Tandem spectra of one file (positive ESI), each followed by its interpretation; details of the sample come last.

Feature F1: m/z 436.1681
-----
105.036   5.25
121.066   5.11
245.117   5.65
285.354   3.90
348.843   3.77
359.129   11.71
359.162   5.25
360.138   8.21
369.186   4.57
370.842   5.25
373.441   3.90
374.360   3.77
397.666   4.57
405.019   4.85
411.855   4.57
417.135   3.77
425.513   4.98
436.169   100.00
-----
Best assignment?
Formula candidates: C24H26N3O3S+ (49% of fragment height). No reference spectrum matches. It comes off at 6.7 min.

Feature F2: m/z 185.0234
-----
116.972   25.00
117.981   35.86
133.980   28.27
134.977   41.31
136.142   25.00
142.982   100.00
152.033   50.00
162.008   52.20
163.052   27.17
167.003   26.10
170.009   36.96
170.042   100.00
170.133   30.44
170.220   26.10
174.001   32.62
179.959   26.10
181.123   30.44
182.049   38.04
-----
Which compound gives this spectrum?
No confident formula. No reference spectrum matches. It comes off at 6.3 min.

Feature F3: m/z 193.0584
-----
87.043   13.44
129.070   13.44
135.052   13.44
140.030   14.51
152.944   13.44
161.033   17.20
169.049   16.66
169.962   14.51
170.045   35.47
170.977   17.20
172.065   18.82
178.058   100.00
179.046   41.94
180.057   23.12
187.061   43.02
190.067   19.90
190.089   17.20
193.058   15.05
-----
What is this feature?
Losses from the precursor: CH4O to 161.033. By mass alone: 87.043 C4H7O2+. No confident formula. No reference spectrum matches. It comes off at 6.6 min.

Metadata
Sample origin: Citrus sinensis
Instrument: maXis 4G
Preparation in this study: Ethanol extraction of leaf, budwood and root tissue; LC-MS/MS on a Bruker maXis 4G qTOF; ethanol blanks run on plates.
Run details: setting: orchard grove; strain: Parson Brown scion; material: Budwood; health: Survivor; genotype: rootstock Sour Orange; extract: ethanol; disease rating: 2
Dataset: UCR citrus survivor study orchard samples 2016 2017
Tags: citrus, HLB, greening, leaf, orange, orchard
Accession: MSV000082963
